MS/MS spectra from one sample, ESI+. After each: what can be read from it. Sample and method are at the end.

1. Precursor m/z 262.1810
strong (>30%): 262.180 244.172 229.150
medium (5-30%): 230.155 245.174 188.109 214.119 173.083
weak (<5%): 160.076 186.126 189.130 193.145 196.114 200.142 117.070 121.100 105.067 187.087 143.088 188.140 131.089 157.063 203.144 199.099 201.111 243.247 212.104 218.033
The ion is C16H24NO2+. A better scan would help confirm this. Observed at 246 s.

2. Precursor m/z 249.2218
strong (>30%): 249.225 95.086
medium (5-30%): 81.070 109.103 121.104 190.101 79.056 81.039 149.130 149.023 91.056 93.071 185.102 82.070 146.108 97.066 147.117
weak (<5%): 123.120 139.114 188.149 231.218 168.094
Fragments with one fitting formula: 147.117 C11H15+, 97.066 C6H9O+, 95.086 C7H11+, 93.071 C7H9+, 81.070 C6H9+. Observed at 254 s.

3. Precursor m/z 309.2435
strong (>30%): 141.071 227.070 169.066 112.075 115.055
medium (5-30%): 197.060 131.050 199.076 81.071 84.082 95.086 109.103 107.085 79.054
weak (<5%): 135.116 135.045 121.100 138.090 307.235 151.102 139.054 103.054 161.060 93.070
The ion is C19H33O3+. A better scan would help confirm this. Observed at 244 s.

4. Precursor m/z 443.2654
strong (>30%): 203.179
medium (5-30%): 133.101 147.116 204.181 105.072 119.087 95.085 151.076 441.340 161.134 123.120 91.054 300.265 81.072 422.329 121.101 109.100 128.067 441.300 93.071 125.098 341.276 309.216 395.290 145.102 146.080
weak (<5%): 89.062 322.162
Best ion formula, uncertain: C23H39O8+. Observed at 250 s.
Peak assignments: 203.179: C15H23+; 151.076: C9H11O2+; 147.116: C11H15+; 145.102: C11H13+; 133.101: C10H13+; 121.101: C9H13+; 119.087: C9H11+; 95.085: C7H11+; 93.071: C7H9+; 91.054: C7H7+
Chance of each structure for C23H38O8 [M+H]+: Cochliobolin E, CC(=O)OCC1C2C(COC3OC(CO)C(O)C(O)C3O)=C(C)C1(C)CCC2C(C)C 11%; other 89%

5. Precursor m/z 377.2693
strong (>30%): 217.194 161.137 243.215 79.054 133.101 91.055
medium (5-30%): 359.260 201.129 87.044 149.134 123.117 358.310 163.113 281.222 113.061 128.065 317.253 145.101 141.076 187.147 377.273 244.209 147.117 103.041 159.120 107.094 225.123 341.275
The ion is C23H37O4+. Observed at 250 s.

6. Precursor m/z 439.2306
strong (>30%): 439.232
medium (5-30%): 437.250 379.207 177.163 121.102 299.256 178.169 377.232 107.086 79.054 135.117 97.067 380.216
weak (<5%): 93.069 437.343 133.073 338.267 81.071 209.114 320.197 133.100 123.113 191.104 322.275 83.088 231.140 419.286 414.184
Best ion formula, uncertain: C21H36NaO8+. Observed at 247 s.

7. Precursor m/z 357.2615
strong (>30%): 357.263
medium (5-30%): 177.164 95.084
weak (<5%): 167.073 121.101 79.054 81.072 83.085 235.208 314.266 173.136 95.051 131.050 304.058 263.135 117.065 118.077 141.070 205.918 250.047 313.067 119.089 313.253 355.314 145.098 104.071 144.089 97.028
Best ion formula, uncertain: C18H38NaO5+. Another ion of the same compound would help confirm this. Observed at 248 s.

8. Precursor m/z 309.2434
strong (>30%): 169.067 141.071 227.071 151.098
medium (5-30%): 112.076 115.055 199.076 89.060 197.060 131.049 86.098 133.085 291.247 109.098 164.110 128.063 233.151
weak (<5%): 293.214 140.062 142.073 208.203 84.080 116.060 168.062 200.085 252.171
The ion is C19H33O3+. A better scan would help confirm this. Some main peaks are unassigned, so the spectrum may be mixed. Observed at 246 s.

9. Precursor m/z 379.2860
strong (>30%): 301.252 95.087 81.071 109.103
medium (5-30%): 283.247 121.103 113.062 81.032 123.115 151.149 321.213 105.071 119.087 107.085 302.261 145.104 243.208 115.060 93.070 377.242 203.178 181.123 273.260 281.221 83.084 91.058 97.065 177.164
Best ion formula, uncertain: C23H39O4+. Observed at 261 s.
Peak assignments: 302.261: C21H34O+•; 301.252: C21H33O+; 273.260: C20H33+; 181.123: C11H17O2+; 177.164: C13H21+; 151.149: C11H19+; 107.085: C8H11+; 105.071: C8H9+; 97.065: C6H9O+; 95.087: C7H11+; 93.070: C7H9+; 81.071: C6H9+

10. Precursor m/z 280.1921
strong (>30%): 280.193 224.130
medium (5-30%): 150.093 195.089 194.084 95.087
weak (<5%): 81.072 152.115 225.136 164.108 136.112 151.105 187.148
Likely formula C16H25NO3 ([M+H]+, ion C16H26NO3+). Observed at 261 s.
Peak assignments: 280.193: C16H26NO3+ precursor; 224.130: C12H18NO3+; 195.089: C10H13NO3+•; 150.093: C9H12NO+

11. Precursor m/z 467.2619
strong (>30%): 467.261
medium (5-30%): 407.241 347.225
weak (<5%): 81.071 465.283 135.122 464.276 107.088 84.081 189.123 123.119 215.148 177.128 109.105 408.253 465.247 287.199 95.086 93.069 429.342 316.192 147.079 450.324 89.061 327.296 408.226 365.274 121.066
Losses from the precursor: C2H4O2 to 407.241, C6H12O6 to 287.199. Fragments with one fitting formula: 121.066 C8H9O+, 95.086 C7H11+, 84.081 C5H10N+, 81.071 C6H9+. Commonly read as 84.081 (lysine or pipecolate immonium), though other structures fit. Observed at 258 s.

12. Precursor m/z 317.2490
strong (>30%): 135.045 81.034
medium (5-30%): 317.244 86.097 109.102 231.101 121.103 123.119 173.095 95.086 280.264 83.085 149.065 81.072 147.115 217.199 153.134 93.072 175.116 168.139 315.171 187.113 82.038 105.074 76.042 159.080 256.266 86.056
Fragments with one fitting formula: 109.102 C8H13+, 95.086 C7H11+, 86.097 C5H12N+, 83.085 C6H11+. Commonly read as 86.097 (leucine or isoleucine immonium), though other structures fit. Observed at 244 s.

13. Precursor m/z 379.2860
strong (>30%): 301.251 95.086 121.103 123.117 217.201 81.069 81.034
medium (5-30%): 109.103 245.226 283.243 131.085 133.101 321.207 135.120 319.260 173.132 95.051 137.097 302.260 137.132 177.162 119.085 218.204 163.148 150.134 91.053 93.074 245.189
Best ion formula, uncertain: C23H39O4+. Observed at 260 s.

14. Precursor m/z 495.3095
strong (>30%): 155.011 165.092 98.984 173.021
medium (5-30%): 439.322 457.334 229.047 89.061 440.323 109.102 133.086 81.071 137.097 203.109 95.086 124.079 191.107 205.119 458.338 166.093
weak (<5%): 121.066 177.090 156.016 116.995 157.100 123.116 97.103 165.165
Best ion formula, uncertain: C24H48O8P+. Likely class: Glycerophospholipids. Observed at 251 s.
Peak assignments: 439.322: C22H48O6P+; 229.047: C6H14O7P+; 191.107: C12H15O2+; 173.021: C3H10O6P+; 165.092: C10H13O2+; 155.011: C3H8O5P+; 137.097: C9H13O+; 133.086: C6H13O3+; 121.066: C8H9O+; 109.102: C8H13+; 98.984: H4O4P+; 95.086: C7H11+

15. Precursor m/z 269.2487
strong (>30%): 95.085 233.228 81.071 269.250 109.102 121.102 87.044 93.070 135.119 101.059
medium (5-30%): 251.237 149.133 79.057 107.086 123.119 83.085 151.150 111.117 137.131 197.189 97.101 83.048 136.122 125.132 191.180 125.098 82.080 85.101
Losses from the precursor: 2 H2O to 233.228. Fragments with one fitting formula: 111.117 C8H15+, 109.102 C8H13+, 97.101 C7H13+, 95.085 C7H11+, 87.044 C4H7O2+, 85.101 C6H13+. Observed at 257 s.

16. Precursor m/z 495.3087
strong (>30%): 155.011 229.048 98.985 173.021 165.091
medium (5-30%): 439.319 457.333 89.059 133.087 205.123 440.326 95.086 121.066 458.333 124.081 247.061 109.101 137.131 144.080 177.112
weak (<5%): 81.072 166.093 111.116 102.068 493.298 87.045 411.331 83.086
Tentatively the lipid LPG O-18:2 (C24H47O8P, [M+H]+). Observed at 251 s.
Peak assignments: 439.319: C22H48O6P+; 229.048: C6H14O7P+; 205.123: C13H17O2+; 177.112: C8H17O4+; 173.021: C3H10O6P+; 165.091: C10H13O2+; 155.011: C3H8O5P+; 121.066: C8H9O+; 111.116: C8H15+; 109.101: C8H13+; 98.985: H4O4P+; 95.086: C7H11+; 89.059: C4H9O2+; 87.045: C4H7O2+

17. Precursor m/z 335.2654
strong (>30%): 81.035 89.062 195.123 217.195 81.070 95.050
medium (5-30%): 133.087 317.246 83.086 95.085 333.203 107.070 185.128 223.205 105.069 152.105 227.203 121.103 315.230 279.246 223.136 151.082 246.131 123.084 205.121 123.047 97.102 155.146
Fragments with one fitting formula: 133.087 C6H13O3+, 107.070 C4H11O3+, 97.102 C7H13+, 95.085 C7H11+, 95.050 C6H7O+, 83.086 C6H11+, 81.070 C6H9+. Commonly read as 133.087 (polyethylene glycol unit), though other structures fit. Observed at 245 s.

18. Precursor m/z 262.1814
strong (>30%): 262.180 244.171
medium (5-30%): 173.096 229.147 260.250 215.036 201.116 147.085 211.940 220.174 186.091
Best ion formula, uncertain: C16H24NO2+. Observed at 247 s.
Peak assignments: 262.180: C16H24NO2+ precursor; 244.171: C16H22NO+; 229.147: C15H19NO+•; 201.116: C13H15NO+•; 173.096: C12H13O+
Chance of each structure for C16H23NO2 [M+H]+: CC1=CC2CC(=O)C3CCCN4CCC(O)C2C34C1 10%; Acrifoline, CC1CC23C4=CCCN2CCCC3C(O)CC4C1=O 4%; other 86%

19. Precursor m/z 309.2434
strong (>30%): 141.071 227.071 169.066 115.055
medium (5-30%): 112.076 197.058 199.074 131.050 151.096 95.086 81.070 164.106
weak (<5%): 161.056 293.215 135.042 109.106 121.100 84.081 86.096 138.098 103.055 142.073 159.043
The ion is C19H33O3+. A better scan would help confirm this. Observed at 246 s.

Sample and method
Species: Homo sapiens
Mass spectrometer: maXis
Preparation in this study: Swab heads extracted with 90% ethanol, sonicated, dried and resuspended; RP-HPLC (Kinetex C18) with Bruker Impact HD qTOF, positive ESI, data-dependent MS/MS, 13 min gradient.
This injection: material: feces (swab extract); extract: 90% ethanol; method: RP C18 LC-MS/MS positive, maXis qTOF
Project: AMG 500 antibiotics 09222016
